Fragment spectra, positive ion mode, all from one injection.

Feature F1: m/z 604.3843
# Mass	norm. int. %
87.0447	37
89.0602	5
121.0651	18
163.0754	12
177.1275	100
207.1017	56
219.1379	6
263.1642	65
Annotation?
[M+NH4]+ of C34H50O8, probably Cc1cc(CCC(=O)OCCOCCOCCOC(=O)CCc2cc(C)c(O)c(C(C)(C)C)c2)cc(C(C)(C)C)c1O. Estimated probability 0.85. Observed at 10.8 min.
Peak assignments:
- 87.0447 C4H7O2+
- 121.0651 C8H9O+
- 163.0754 C10H11O2+
- 177.1275 C12H17O+ from *Cc1cc(C)c(O)c(C(C)(C)C)c1
- 207.1017 C12H15O3+
- 219.1379 C14H19O2+ from *C(=O)CCc1cc(C)c(O)c(C(C)(C)C)c1
- 263.1642 C16H23O3+ from *CCOC(=O)CCc1cc(C)c(O)c(C(C)(C)C)c1
Structure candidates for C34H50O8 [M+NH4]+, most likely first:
- Cc1cc(CCC(=O)OCCOCCOCCOC(=O)CCc2cc(C)c(O)c(C(C)(C)C)c2)cc(C(C)(C)C)c1O, p=85%
- none of these, p=15%

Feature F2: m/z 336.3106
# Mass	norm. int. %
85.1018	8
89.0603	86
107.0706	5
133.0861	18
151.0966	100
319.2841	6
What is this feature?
[M+NH4]+ of C18H38O4; probably Triethylene Glycol Monododecyl Ether, CCCCCCCCCCCCOCCOCCOCCO or a near isomer. Estimated probability 0.72. Observed at 10.8 min.
Peak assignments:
- 85.1018 C6H13+
- 107.0706 C4H11O3+
- 151.0966 C6H15O4+
Structure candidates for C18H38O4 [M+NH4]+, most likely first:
- Triethylene Glycol Monododecyl Ether, CCCCCCCCCCCCOCCOCCOCCO, p=72%
- 2-[2-[2-(10-methylundecoxy)ethoxy]ethoxy]ethanol, CC(C)CCCCCCCCCOCCOCCOCCO, p=6%
- 2-[2-[2-(3-methylundecoxy)ethoxy]ethoxy]ethanol, CCCCCCCCC(C)CCOCCOCCOCCO, p=5%
- 2-[2-[2-(9-methylundecoxy)ethoxy]ethoxy]ethanol, CCC(C)CCCCCCCCOCCOCCOCCO, p=4%
- 2-[2-[2-(5-methylundecoxy)ethoxy]ethoxy]ethanol, CCCCCCC(C)CCCCOCCOCCOCCO, p=3%
- none of these, p=10%

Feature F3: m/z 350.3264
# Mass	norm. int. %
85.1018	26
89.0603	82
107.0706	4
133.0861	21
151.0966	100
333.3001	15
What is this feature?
Tentatively 2-[2-(2-tridecoxyethoxy)ethoxy]ethanol, CCCCCCCCCCCCCOCCOCCOCCO or a related isomer (C19H40O4, [M+NH4]+). Estimated probability 0.57. Observed at 10.9 min.
Peak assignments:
- 85.1018 C6H13+
- 107.0706 C4H11O3+
- 151.0966 C6H15O4+
- 333.3001 C19H41O4+ loss of NH3
Structure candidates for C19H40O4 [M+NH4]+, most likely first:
- 2-[2-(2-tridecoxyethoxy)ethoxy]ethanol, CCCCCCCCCCCCCOCCOCCOCCO, p=57%
- none of these, p=43%

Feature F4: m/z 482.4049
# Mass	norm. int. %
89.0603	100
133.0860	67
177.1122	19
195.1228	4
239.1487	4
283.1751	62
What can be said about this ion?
C25H56NO7+; most likely C25H52O7 as [M+NH4]+. No structure assigned. Estimated probability 0.89. Observed at 11.0 min.
Peak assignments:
- 195.1228 C8H19O5+
- 239.1487 C10H23O6+
- 283.1751 C12H27O7+
Structure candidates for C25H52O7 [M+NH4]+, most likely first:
- CCCCCCCCCCCCCOCCOCCOCCOCCOCCOCCO, p=27%
- CCCCCCCCCCCC(C)OCCOCCOCCOCCOCCOCCO (in silico), p=8%
- none of these, p=65%

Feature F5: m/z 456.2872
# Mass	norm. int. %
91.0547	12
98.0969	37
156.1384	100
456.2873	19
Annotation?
Low-mass fragments fit 156.1384 C9H18NO+, 98.0969 C6H12N+, 91.0547 C7H7+. Tentative formulas, best first: C24H43NO5P+ (91% of fragment height). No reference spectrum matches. Observed at 11.0 min.

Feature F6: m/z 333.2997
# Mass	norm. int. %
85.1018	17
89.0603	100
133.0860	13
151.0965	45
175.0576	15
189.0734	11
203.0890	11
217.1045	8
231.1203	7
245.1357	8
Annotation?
Tentatively 2-[2-(2-tridecoxyethoxy)ethoxy]ethanol, CCCCCCCCCCCCCOCCOCCOCCO or a related isomer (C19H40O4, [M+H]+). Class: Organooxygen compounds. Estimated probability 0.50. Observed at 11.0 min.
Peak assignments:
- 85.1018 C6H13+
- 151.0965 C6H15O4+
Structure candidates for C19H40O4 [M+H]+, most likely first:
- 2-[2-(2-tridecoxyethoxy)ethoxy]ethanol, CCCCCCCCCCCCCOCCOCCOCCO, p=17%
- none of these, p=83%

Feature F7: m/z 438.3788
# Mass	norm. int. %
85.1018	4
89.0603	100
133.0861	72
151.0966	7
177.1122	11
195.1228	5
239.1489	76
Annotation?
C23H52NO6+; most likely C23H48O6 as [M+NH4]+. No structure assigned. Estimated probability 0.89. Observed at 11.0 min.
Peak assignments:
- 85.1018 C6H13+
- 151.0966 C6H15O4+
- 195.1228 C8H19O5+
- 239.1489 C10H23O6+
Structure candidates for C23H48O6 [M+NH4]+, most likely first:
- 2-[2-[2-[2-(2-tridecoxyethoxy)ethoxy]ethoxy]ethoxy]ethanol, CCCCCCCCCCCCCOCCOCCOCCOCCOCCO, p=20%
- CCCCCCCCCCCC(C)OCCOCCOCCOCCOCCO (in silico), p=11%
- none of these, p=69%

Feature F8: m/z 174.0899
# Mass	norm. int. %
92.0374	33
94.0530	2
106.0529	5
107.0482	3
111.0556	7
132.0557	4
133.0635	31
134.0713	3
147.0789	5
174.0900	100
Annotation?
Losses from the precursor: HCN to 147.0789. Low-mass fragments fit 134.0713 C7H8N3+, 132.0557 C7H6N3+. No confident formula. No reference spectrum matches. Observed at 11.1 min.

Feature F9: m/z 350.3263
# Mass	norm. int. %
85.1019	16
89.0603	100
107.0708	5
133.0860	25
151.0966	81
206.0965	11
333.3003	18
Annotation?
Tentatively 2-[2-(2-tridecoxyethoxy)ethoxy]ethanol, CCCCCCCCCCCCCOCCOCCOCCO or a related isomer (C19H40O4, [M+NH4]+). Class: Organooxygen compounds. Estimated probability 0.56. Observed at 11.1 min.
Peak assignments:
- 85.1019 C6H13+
- 107.0708 C4H11O3+
- 151.0966 C6H15O4+
- 333.3003 C19H41O4+ loss of NH3
Structure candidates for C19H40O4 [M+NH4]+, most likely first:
- 2-[2-(2-tridecoxyethoxy)ethoxy]ethanol, CCCCCCCCCCCCCOCCOCCOCCO, p=56%
- none of these, p=44%

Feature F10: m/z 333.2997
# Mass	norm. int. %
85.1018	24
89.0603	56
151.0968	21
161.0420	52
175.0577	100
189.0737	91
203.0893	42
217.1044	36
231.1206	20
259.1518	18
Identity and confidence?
C19H41O4+; most likely C19H40O4 as [M+H]+. No structure assigned. Observed at 11.1 min.

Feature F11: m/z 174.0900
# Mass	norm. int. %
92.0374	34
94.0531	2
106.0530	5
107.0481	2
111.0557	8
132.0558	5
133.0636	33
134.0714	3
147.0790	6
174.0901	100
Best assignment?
Losses from the precursor: HCN to 147.0790. Low-mass fragments fit 134.0714 C7H8N3+, 132.0558 C7H6N3+. No confident formula. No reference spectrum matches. Observed at 11.2 min.

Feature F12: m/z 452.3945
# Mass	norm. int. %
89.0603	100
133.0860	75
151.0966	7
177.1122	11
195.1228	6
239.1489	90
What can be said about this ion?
[M+NH4]+ of C24H50O6; probably CCCCCCCCCCCCCCOCCOCCOCCOCCOCCO or a near isomer. Class: Organooxygen compounds. Estimated probability 0.75. Observed at 11.2 min.
Peak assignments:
- 151.0966 C6H15O4+
- 195.1228 C8H19O5+
- 239.1489 C10H23O6+
Structure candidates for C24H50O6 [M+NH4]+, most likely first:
- CCCCCCCCCCCCCCOCCOCCOCCOCCOCCO, p=75%
- none of these, p=25%

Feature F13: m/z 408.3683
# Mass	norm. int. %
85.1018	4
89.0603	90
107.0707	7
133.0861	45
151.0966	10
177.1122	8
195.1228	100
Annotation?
Tentatively 2-[2-[2-(2-tetradecoxyethoxy)ethoxy]ethoxy]ethanol, CCCCCCCCCCCCCCOCCOCCOCCOCCO or a related isomer (C22H46O5, [M+NH4]+). Estimated probability 0.64. Observed at 11.2 min.
Peak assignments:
- 85.1018 C6H13+
- 107.0707 C4H11O3+
- 151.0966 C6H15O4+
- 195.1228 C8H19O5+
Structure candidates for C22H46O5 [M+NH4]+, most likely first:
- 2-[2-[2-(2-tetradecoxyethoxy)ethoxy]ethoxy]ethanol, CCCCCCCCCCCCCCOCCOCCOCCOCCO, p=64%
- none of these, p=36%

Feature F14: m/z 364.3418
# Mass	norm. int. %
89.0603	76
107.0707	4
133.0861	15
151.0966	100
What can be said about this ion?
Tentatively 2-[2-(2-tetradecoxyethoxy)ethoxy]ethanol, CCCCCCCCCCCCCCOCCOCCOCCO or a related isomer (C20H42O4, [M+NH4]+). Estimated probability 0.60. Observed at 11.2 min.
Peak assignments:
- 107.0707 C4H11O3+
- 151.0966 C6H15O4+
Structure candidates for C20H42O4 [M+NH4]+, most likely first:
- 2-[2-(2-tetradecoxyethoxy)ethoxy]ethanol, CCCCCCCCCCCCCCOCCOCCOCCO, p=60%
- none of these, p=40%

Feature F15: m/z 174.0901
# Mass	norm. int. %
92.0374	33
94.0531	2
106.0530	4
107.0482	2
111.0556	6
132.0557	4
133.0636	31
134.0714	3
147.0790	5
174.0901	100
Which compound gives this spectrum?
Losses from the precursor: HCN to 147.0790. Low-mass fragments fit 134.0714 C7H8N3+, 132.0557 C7H6N3+. No confident formula. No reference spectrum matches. Observed at 11.3 min.

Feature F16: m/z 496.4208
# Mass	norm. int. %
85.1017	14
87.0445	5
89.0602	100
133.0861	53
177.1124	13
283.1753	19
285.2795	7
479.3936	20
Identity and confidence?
Tentatively 3,6,9,12,15,18-Hexaoxadotriacontan-1-ol, CCCCCCCCCCCCCCOCCOCCOCCOCCOCCOCCO or a related isomer (C26H54O7, [M+NH4]+). Estimated probability 0.59. Observed at 11.3 min.
Peak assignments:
- 85.1017 C6H13+
- 87.0445 C4H7O2+
- 283.1753 C12H27O7+
Structure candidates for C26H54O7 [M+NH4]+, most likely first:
- 3,6,9,12,15,18-Hexaoxadotriacontan-1-ol, CCCCCCCCCCCCCCOCCOCCOCCOCCOCCOCCO, p=59%
- none of these, p=41%

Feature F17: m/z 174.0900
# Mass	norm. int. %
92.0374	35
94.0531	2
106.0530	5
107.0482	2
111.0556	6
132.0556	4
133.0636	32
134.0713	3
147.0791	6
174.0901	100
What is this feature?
Losses from the precursor: HCN to 147.0791. Low-mass fragments fit 134.0713 C7H8N3+, 132.0556 C7H6N3+. No confident formula. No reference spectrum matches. Observed at 11.4 min.

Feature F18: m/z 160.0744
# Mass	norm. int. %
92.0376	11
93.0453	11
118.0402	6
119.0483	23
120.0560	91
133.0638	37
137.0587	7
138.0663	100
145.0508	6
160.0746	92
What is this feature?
Losses from the precursor: HCN to 133.0638. Low-mass fragments fit 120.0560 C6H6N3+, 118.0402 C6H4N3+, 93.0453 C5H5N2+. No confident formula. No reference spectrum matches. Observed at 11.4 min.

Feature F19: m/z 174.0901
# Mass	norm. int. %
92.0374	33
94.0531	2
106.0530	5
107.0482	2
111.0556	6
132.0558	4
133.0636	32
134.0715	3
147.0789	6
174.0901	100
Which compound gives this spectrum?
Losses from the precursor: HCN to 147.0789. Low-mass fragments fit 134.0715 C7H8N3+, 132.0558 C7H6N3+. No confident formula. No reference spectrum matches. Observed at 11.4 min.

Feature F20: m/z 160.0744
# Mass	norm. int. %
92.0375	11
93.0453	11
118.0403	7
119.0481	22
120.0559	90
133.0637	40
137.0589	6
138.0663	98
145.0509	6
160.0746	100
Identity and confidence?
Losses from the precursor: HCN to 133.0637. Low-mass fragments fit 145.0509 C7H5N4+, 120.0559 C6H6N3+, 118.0403 C6H4N3+, 93.0453 C5H5N2+. No confident formula. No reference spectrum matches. Observed at 11.5 min.

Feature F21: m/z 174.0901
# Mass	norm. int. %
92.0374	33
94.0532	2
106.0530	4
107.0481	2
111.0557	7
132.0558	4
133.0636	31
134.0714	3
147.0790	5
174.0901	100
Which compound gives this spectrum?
Losses from the precursor: HCN to 147.0790. Low-mass fragments fit 134.0714 C7H8N3+, 132.0558 C7H6N3+. No confident formula. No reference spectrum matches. Observed at 11.5 min.

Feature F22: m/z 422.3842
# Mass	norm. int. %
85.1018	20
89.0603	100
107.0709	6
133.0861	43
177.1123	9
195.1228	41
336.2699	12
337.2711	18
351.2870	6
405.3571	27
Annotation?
Low-mass fragments fit 133.0861 C6H13O3+, 107.0709 C4H11O3+, 89.0603 C4H9O2+, 85.1018 C6H13+. Possible markers: 133.0861 (polyethylene glycol unit), 89.0603 (polyethylene glycol unit). No confident formula. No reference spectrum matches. Observed at 11.5 min.

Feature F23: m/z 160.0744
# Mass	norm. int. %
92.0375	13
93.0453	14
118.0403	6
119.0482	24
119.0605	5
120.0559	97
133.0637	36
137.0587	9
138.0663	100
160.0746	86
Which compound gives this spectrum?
Losses from the precursor: HCN to 133.0637. Low-mass fragments fit 120.0559 C6H6N3+, 118.0403 C6H4N3+, 93.0453 C5H5N2+. No confident formula. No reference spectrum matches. Observed at 11.6 min.

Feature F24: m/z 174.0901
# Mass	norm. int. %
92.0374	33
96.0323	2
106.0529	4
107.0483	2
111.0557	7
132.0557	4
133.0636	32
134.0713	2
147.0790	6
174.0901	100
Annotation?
Losses from the precursor: HCN to 147.0790. Low-mass fragments fit 134.0713 C7H8N3+, 132.0557 C7H6N3+. No confident formula. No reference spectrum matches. Observed at 11.6 min.

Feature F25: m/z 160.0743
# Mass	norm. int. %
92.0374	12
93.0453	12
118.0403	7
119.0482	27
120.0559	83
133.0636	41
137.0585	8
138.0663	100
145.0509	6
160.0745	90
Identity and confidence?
Losses from the precursor: HCN to 133.0636. Low-mass fragments fit 145.0509 C7H5N4+, 120.0559 C6H6N3+, 118.0403 C6H4N3+, 93.0453 C5H5N2+. No confident formula. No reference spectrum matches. Observed at 11.7 min.

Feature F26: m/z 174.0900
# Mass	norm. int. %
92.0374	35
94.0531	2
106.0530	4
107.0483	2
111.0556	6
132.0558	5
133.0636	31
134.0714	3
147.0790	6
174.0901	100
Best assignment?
Losses from the precursor: HCN to 147.0790. Low-mass fragments fit 134.0714 C7H8N3+, 132.0558 C7H6N3+. No confident formula. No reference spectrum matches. Observed at 11.7 min.

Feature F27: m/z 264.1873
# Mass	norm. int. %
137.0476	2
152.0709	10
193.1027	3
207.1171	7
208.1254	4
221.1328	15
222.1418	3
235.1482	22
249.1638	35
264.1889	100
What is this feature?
Losses from the precursor: C4H8 to 208.1254. No confident formula. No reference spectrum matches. Observed at 11.8 min.

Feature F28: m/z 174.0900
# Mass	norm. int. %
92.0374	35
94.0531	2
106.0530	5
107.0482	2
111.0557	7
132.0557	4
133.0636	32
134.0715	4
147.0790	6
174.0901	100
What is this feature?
Losses from the precursor: HCN to 147.0790. Low-mass fragments fit 134.0715 C7H8N3+, 132.0557 C7H6N3+. No confident formula. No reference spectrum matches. Observed at 11.8 min.

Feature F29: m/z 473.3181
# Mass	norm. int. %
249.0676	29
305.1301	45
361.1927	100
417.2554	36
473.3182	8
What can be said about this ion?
C29H46O3P+; most likely C29H45O3P as [M+H]+. No structure assigned. Class: Benzene and substituted derivatives. Estimated probability 0.92. Observed at 11.9 min.
Peak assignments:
- 249.0676 C13H14O3P+
- 305.1301 C17H22O3P+
- 417.2554 C25H38O3P+ loss of C4H8
- 473.3182 C29H46O3P+ precursor
Structure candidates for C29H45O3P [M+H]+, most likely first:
- CC(C)(C)c1ccc(OP(C)(=O)Oc2ccc(C(C)(C)C)cc2C(C)(C)C)c(C(C)(C)C)c1, p=25%
- bis(2,4-ditert-butylphenyl) methyl phosphite, COP(Oc1ccc(C(C)(C)C)cc1C(C)(C)C)Oc1ccc(C(C)(C)C)cc1C(C)(C)C, p=14%
- Cc1cc(C(C)(C)C)c(OP(O)Oc2ccc(C(C)(C)C)cc2C(C)(C)C)c(C(C)(C)C)c1, p=11%
- none of these, p=50%

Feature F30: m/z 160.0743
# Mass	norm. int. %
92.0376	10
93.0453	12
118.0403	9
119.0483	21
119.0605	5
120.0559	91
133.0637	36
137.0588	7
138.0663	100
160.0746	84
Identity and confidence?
Losses from the precursor: HCN to 133.0637. Low-mass fragments fit 120.0559 C6H6N3+, 119.0605 C7H7N2+, 118.0403 C6H4N3+, 93.0453 C5H5N2+. No confident formula. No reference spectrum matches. Observed at 11.9 min.

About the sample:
Instrument: Q Exactive
Run type: blank
Method: positive mode
Data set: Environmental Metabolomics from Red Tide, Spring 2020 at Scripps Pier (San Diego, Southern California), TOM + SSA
